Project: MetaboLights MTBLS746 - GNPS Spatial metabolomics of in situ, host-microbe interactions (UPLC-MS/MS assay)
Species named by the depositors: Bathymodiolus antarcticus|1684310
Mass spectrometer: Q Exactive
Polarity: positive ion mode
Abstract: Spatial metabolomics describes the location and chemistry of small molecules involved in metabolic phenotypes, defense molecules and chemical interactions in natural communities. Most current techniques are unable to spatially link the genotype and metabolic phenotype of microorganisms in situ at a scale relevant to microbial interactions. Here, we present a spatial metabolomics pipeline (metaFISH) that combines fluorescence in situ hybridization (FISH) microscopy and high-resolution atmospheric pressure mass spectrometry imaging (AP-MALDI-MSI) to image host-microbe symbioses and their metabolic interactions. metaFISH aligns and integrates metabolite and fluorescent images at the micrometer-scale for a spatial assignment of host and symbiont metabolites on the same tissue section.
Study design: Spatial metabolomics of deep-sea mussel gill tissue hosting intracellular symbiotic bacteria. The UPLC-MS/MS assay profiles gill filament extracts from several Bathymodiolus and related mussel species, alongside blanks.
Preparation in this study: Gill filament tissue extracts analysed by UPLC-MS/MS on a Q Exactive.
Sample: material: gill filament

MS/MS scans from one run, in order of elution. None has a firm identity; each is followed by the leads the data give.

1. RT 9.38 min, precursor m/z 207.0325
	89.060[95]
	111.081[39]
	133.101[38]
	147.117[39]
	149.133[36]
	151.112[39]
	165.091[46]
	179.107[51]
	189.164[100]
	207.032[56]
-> Fragments with one fitting formula: 111.081 C7H11O+, 89.060 C4H9O2+. Possible markers: 89.060 (polyethylene glycol unit). No confident formula. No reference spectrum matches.

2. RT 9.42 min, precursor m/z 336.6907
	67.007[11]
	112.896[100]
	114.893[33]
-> Reads as inorganic or metal-containing ion.

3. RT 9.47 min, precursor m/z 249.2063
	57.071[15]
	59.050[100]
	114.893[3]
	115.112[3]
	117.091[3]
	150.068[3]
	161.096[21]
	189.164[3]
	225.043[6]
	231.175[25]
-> Ion C13H29O4+, likely [M+H]+ of C13H28O4; structure open. Class: Organooxygen compounds. A better scan would help confirm this.
Candidates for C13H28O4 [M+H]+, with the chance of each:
Tri(propylene glycol) butyl ether, CCCCOCC(C)OCC(C)OCC(C)O, p=0.10
2-[2-(2-butoxypropoxy)propoxy]propan-1-ol, CCCCOC(C)COC(C)COC(C)CO, p=0.03
3-[3-(3-butoxypropoxy)propoxy]propan-1-ol, CCCCOCCCOCCCOCCCO, p=0.03
not listed, p=0.84
Fragment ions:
57.071 = C4H9+
59.050 = C3H7O+

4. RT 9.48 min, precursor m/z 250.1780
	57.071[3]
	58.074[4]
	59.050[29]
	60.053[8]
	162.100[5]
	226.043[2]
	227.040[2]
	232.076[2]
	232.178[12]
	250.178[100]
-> Composition C13H25NNaO2+; not identified further. Another ion of the same compound would help confirm this.

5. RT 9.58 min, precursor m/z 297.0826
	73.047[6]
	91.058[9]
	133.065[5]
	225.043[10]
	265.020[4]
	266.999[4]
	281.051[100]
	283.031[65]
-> Reads as iron adduct ion (FeC10H25O4S+).

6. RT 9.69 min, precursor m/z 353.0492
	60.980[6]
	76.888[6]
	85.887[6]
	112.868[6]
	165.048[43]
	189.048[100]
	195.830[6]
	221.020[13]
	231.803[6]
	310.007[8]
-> Formula candidates: C16H12ClF2N2O3+ (score 0.16, explains 45%); C19H11ClFN2O2+ (score 0.15, explains 43%). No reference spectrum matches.

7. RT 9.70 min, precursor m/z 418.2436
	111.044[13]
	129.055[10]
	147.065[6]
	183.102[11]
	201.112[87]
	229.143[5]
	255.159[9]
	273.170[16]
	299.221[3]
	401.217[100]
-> Composition C20H36NO8+; not identified further. Class: Carboxylic acids and derivatives.
Fragment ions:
111.044 = C6H7O2+
129.055 = C6H9O3+
147.065 = C6H11O4+
183.102 = C10H15O3+
201.112 = C10H17O4+
229.143 = C12H21O4+
255.159 = C14H23O4+

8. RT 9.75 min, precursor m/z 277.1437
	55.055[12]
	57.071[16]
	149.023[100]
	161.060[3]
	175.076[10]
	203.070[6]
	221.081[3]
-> Ion C16H21O4+, likely [M+H]+ of C16H20O4; structure open. Class: Benzene and substituted derivatives.
Candidates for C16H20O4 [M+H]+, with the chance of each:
Phthalic acid, isobutyl 2-methylallyl ester, C=C(C)COC(=O)c1ccccc1C(=O)OCC(C)C, p=0.09
C=C(C)COC(=O)c1ccccc1C(=O)OCCCC (in silico), p=0.04
not listed, p=0.87
Fragment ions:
55.055 = C4H7+
57.071 = C4H9+
149.023 = C8H5O3+
175.076 = C11H11O2+
203.070 = C12H11O3+ (loss of C4H10O)
